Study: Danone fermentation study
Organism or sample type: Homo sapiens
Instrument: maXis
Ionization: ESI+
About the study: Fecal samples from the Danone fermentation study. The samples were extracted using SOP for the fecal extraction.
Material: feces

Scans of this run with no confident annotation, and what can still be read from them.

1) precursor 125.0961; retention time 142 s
DOMINANT, 60-100% | 125.096 [precursor]
MAJOR, 25-60% | 107.085 [C8H11+ loss of H2O]
MINOR, 5-25% | 84.961
TRACE, 0-5% | 79.057 81.070 [C6H9+ loss of C2H4O] 83.050 [C5H7O+ loss of C3H6] 91.050 108.088 114.963 115.946 119.047
Best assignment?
The ion is C8H13O+. This scan alone may not settle the call. Confidence 0.95.

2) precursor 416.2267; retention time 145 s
DOMINANT, 60-100% | 416.227 [precursor]
MAJOR, 25-60% | 133.086 [C6H13O3+] 216.123 [C10H18NO4+]
MINOR, 5-25% | 81.069 [C6H9+] 115.037 [C5H7O3+] 123.116 [C9H15+] 145.049 [C6H9O4+] 152.080 177.113 [C8H17O4+] 182.058 202.110 217.126 250.049 254.076 279.129 335.118 351.147 372.205 384.159 389.087 414.131 414.211
Annotation?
Ion C20H34NO8+, likely [M+H]+ of C20H33NO8; structure open. This scan alone may not settle the call. Confidence 0.89.

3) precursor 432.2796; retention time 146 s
DOMINANT, 60-100% | 415.251 [C18H39O10+ loss of NH3]
MAJOR, 25-60% | 89.059 [C4H9O2+] 133.085 [C6H13O3+]
MINOR, 5-25% | 177.113 [C8H17O4+] 221.134 243.051 371.228 [C16H35O9+ loss of C2H7NO] 416.251 432.282 [precursor]
TRACE, 0-5% | 161.055 172.060 188.070 233.007 234.080 265.061 282.079 306.082 320.056 327.198 333.164 383.101 430.216
Best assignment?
Likely Nonaethylene glycol, OCCOCCOCCOCCOCCOCCOCCOCCOCCO (C18H38O10, [M+NH4]+). Likely class: Organooxygen compounds. Confidence 0.83.
Ranked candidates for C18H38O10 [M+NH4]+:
- Nonaethylene glycol, OCCOCCOCCOCCOCCOCCOCCOCCOCCO: 83%
- something else: 17%

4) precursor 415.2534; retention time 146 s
DOMINANT, 60-100% | 89.060 [C4H9O2+] 133.086 [C6H13O3+] 415.253 [precursor]
MAJOR, 25-60% | 177.111 [C8H17O4+]
MINOR, 5-25% | 104.071 126.054 131.050 131.066 134.093 135.093 145.019 145.051 177.079 187.015 191.100 202.067 202.105 221.138 [C10H21O5+] 327.198 [C14H31O8+ loss of C4H8O2] 339.168 371.224 [C16H35O9+ loss of C2H4O] 378.162
Best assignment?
Likely Nonaethylene glycol, OCCOCCOCCOCCOCCOCCOCCOCCOCCO (C18H38O10, [M+H]+). Confidence 0.80.
Ranked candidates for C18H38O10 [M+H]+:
- Nonaethylene glycol, OCCOCCOCCOCCOCCOCCOCCOCCOCCO: 80%
- something else: 20%

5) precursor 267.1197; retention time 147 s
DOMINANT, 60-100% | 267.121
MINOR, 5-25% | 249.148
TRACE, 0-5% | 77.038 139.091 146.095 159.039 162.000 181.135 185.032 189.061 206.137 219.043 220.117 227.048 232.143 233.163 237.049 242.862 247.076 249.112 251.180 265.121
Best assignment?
Ion formula probably C14H19O5+. This scan alone may not settle the call.

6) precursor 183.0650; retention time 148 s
DOMINANT, 60-100% | 123.045 [C7H7O2+ loss of C2H4O2] 183.065 [precursor]
MAJOR, 25-60% | 95.049 [C6H7O+ loss of C3H4O3] 97.970 140.048 151.050 155.071 [C8H11O3+ loss of CO] 160.066
MINOR, 5-25% | 97.939 97.993 105.117 110.033 119.086 129.054 [C6H9O3+ loss of C3H2O] 131.949 141.088 141.954 151.027 159.970 160.976 172.092 175.032
Identity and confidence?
[M+H]+ of C9H10O4; a weak lead is Syringaldehyde, COc1cc(C=O)cc(OC)c1O or something close to it. This scan alone may not settle the call. Confidence 0.64.
Ranked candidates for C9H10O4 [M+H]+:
- Syringaldehyde, COc1cc(C=O)cc(OC)c1O: 31%
- 4,5-dihydroxy-3-methoxy-2-methylbenzaldehyde, COc1c(C)c(C=O)cc(O)c1O: 3%
- something else: 66%

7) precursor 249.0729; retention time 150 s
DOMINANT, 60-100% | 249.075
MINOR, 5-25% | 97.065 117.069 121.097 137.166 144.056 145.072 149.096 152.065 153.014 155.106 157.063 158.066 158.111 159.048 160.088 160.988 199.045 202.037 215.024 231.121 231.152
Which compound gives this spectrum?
Ion formula probably C11H14NaO5+. This scan alone may not settle the call.

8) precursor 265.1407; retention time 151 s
DOMINANT, 60-100% | 207.098 [C10H16NaO3+ loss of C3H6O] 265.141 [precursor]
MINOR, 5-25% | 105.032 149.011 187.083 195.051 198.236 208.106 215.030
TRACE, 0-5% | 95.085 [C7H11+] 105.001 112.118 120.084 159.084 179.084 205.039 224.097 231.056 233.147 234.917 235.111 256.089
Annotation?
Ion formula probably C13H22NaO4+. Confidence 0.57.

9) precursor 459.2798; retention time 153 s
DOMINANT, 60-100% | 133.086 [C6H13O3+] 459.279 [precursor]
MAJOR, 25-60% | 89.058 [C4H9O2+] 177.109
MINOR, 5-25% | 87.046 134.089 149.059 [C9H9O2+] 175.094 178.113 221.139 [C10H21O5+] 239.143 [C17H19O+] 240.107 250.064 267.054 294.142 309.188 [C14H29O7+] 327.198 [C14H31O8+] 353.217 [C16H33O8+] 356.104 415.255 [C18H39O10+ loss of C2H4O] 457.204
TRACE, 0-5% | 178.089
Identity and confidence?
Likely decaethylene glycol, OCCOCCOCCOCCOCCOCCOCCOCCOCCOCCO (C20H42O11, [M+H]+). Confidence 0.82.
Ranked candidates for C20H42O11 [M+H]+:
- decaethylene glycol, OCCOCCOCCOCCOCCOCCOCCOCCOCCOCCO: 82%
- something else: 18%

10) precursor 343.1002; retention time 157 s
DOMINANT, 60-100% | 163.075 [C10H11O2+]
MAJOR, 25-60% | 105.033 [C7H5O+] 181.050 [C9H9O4+]
MINOR, 5-25% | 140.044 164.078 277.067 325.089 [C15H17O8+ loss of H2O] 343.102 [precursor]
TRACE, 0-5% | 106.032 123.058 143.104 149.058 180.075 195.055 199.055 227.087 238.039 263.169 282.012 290.145 320.718 341.212
What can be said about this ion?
[M+H-H2O]+ of C15H20O10; a weak lead is COc1cc(C(=O)OCC2OC(O)C(O)C(O)C2O)cc(OC)c1O or something close to it. This scan alone may not settle the call. Confidence 0.50.
Ranked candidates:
- COc1cc(C(=O)OCC2OC(O)C(O)C(O)C2O)cc(OC)c1O as [M+H-H2O]+: 50%
- Benzoic acid + 1O, 2MeO, O-Hex, COc1cc(C(=O)OC2OC(CO)C(O)C(O)C2O)cc(OC)c1O as [M+H-H2O]+: 8%
- COc1cc2cc(OC)c1OC1OC(COC2=O)C(O)C(O)C1O as [M+H]+: 3%
- something else: 39%

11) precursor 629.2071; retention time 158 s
DOMINANT, 60-100% | 181.049 [C9H9O4+]
MINOR, 5-25% | 140.048 147.078 182.052 207.066 [C11H11O4+] 284.152 309.098 [C15H17O7+] 325.092 [C15H17O8+] 327.105 [C15H19O8+] 343.103 [C15H19O9+] 344.102
TRACE, 0-5% | 111.046 153.056 165.060 182.079 207.042 233.079 283.083 [C13H15O7+] 283.156 [C15H23O5+] 345.103 345.148 582.907
Annotation?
Ion formula probably C28H37O16+. Confidence 0.85.

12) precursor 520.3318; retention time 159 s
DOMINANT, 60-100% | 133.087 [C6H13O3+] 503.302 [C22H47O12+ loss of NH3] 520.334 [precursor]
MAJOR, 25-60% | 89.059 [C4H9O2+]
MINOR, 5-25% | 131.065 177.108 221.131 [C17H17+] 233.082 [C13H13O4+] 265.166 309.189 337.105 379.121 451.500 459.270 498.476 504.306 507.485
TRACE, 0-5% | 151.034 163.074 [C10H11O2+] 283.176 [C12H27O7+] 498.996 518.198
What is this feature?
Likely undecaethylene glycol, OCCOCCOCCOCCOCCOCCOCCOCCOCCOCCOCCO (C22H46O12, [M+NH4]+). Confidence 0.80.
Ranked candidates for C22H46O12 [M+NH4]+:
- undecaethylene glycol, OCCOCCOCCOCCOCCOCCOCCOCCOCCOCCOCCO: 80%
- something else: 20%

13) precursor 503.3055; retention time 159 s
DOMINANT, 60-100% | 89.059 [C4H9O2+] 133.086 [C6H13O3+] 503.307 [precursor]
MAJOR, 25-60% | 177.112 [C8H17O4+]
MINOR, 5-25% | 87.045 [C4H7O2+] 147.076 151.079 183.138 [C11H19O2+] 221.112 221.165 235.039 242.062 247.071 255.153 257.087 [C8H17O9+] 261.106 263.124 265.170 267.161 [C15H23O4+] 337.101 459.279 [C20H43O11+ loss of C2H4O] 483.188
What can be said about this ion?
Likely undecaethylene glycol, OCCOCCOCCOCCOCCOCCOCCOCCOCCOCCOCCO (C22H46O12, [M+H]+). Confidence 0.83.
Ranked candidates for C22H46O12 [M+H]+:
- undecaethylene glycol, OCCOCCOCCOCCOCCOCCOCCOCCOCCOCCOCCO: 83%
- something else: 17%

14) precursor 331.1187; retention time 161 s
DOMINANT, 60-100% | 149.059 [C9H9O2+]
MAJOR, 25-60% | 329.217
MINOR, 5-25% | 150.063 155.107 313.106 [C18H17O5+ loss of H2O]
TRACE, 0-5% | 105.032 121.063 [C8H9O+] 123.043 137.059 158.086 161.056 210.876 237.091 [C16H13O2+ loss of C2H6O4] 238.099 241.088 251.082 259.112 277.116 283.160 285.148 295.133 331.122
What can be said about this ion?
Ion formula probably C18H19O6+. Confidence 0.57.

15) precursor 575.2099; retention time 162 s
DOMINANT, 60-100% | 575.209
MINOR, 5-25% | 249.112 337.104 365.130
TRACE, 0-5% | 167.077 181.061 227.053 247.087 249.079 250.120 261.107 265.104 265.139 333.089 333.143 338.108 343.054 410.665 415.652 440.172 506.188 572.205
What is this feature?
The ion is C27H36NaO12+. This scan alone may not settle the call.

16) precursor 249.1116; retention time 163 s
DOMINANT, 60-100% | 249.113 [precursor]
MINOR, 5-25% | 129.067 159.081 [C11H11O+ loss of C3H6O3] 187.072 204.079 231.102 [C14H15O3+ loss of H2O]
TRACE, 0-5% | 116.062 128.063 132.058 141.069 [C11H9+] 142.078 160.085 161.061 [C10H9O2+ loss of C4H8O2] 169.071 170.072 171.081 [C12H11O+ loss of C2H6O3] 173.057 175.079 189.093 201.050 203.068 206.092
What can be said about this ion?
The ion is C14H17O4+. Confidence 1.00.

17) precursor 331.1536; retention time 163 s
DOMINANT, 60-100% | 149.060 [C9H9O2+]
MAJOR, 25-60% | 137.060 [C8H9O2+] 151.075 [C9H11O2+] 227.105 [C15H15O2+] 287.127 [C17H19O4+ loss of C2H4O]
MINOR, 5-25% | 105.032 [C7H5O+] 121.063 150.062 157.059 163.073 165.071 [C13H9+] 175.070 189.089 [C12H13O2+] 195.080 [C14H11O+] 210.069 221.095 [C16H13O+] 253.124 [C17H17O2+ loss of C2H6O3] 255.100 [C16H15O3+ loss of C3H8O2] 285.115 288.141 313.138 329.208
What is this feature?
Ion C19H23O5+, likely [M+H]+ of C19H22O5; structure open. Confidence 0.83.

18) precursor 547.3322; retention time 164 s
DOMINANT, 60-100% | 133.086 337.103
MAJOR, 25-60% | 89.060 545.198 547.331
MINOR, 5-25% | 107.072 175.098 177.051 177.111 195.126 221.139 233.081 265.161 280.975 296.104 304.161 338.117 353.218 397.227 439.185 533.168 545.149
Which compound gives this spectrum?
The ion is C24H51O13+.

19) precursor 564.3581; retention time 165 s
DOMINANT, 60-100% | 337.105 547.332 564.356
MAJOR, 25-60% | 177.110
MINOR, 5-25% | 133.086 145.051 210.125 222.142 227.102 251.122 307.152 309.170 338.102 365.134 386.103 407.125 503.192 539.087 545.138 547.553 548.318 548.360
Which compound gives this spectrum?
The ion is C24H54NO13+. This scan alone may not settle the call.

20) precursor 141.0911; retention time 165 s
DOMINANT, 60-100% | 141.090 [precursor]
MAJOR, 25-60% | 85.028 [C4H5O2+ loss of C4H8]
MINOR, 5-25% | 113.962 120.022 123.081 [C8H11O+ loss of H2O] 131.976
TRACE, 0-5% | 74.954 79.056 97.066 [C6H9O+ loss of C2H4O] 97.966 100.037 113.036 123.116 129.056 136.947 139.015
Best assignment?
Ion C8H13O2+, likely [M+H]+ of C8H12O2; structure open. Confidence 0.83.
Ranked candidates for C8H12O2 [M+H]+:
- 4-(2-methylpropoxy)but-3-yn-2-one, CC(=O)C#COCC(C)C: 9%
- Hepialone, CCC1CC(=O)C=C(C)O1: 5%
- 2,2,5-trimethyl-3H-pyran-4-one, CC1=COC(C)(C)CC1=O: 3%
- something else: 83%

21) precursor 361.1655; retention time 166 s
DOMINANT, 60-100% | 163.074 [C10H11O2+]
MINOR, 5-25% | 125.063 138.044 147.047 161.054 164.078 167.069 [C9H11O3+] 168.034 181.083 189.089 [C12H13O2+] 189.106 191.019 211.077 [C14H11O2+] 230.099 255.094 265.078 282.059 283.096 [C17H15O4+ loss of C3H10O2] 317.142 343.153 [C20H23O5+ loss of H2O] 359.196 361.165 [precursor]
Best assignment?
The ion is C20H25O6+. This scan alone may not settle the call. Confidence 0.92.

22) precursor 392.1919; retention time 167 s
DOMINANT, 60-100% | 260.148
MAJOR, 25-60% | 392.191 [precursor]
MINOR, 5-25% | 172.064 177.053 192.063 [C5H10N3O5+] 213.114 261.154 298.105
TRACE, 0-5% | 141.066 [C6H9N2O2+] 150.054 160.079 175.086 [C10H11N2O+] 189.066 [C10H9N2O2+] 204.061 [C6H10N3O5+] 207.102 [C12H15O3+] 251.083 [C15H11N2O2+] 260.080 [C16H10N3O+] 306.802 312.075 312.175 323.091 333.097
Which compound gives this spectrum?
Ion C18H26N5O5+, likely [M+H]+ of C18H25N5O5; structure open. This scan alone may not settle the call. Confidence 0.91.
Ranked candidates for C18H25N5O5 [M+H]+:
- CCCCCC(O)c1cnc2c3ncn(C4OC(CO)C(O)C4O)c3ncn12 (in silico): 17%
- CCCCCC(O)C#Cc1nc(N)c2ncn(C3OC(CO)C(O)C3O)c2n1: 10%
- something else: 73%
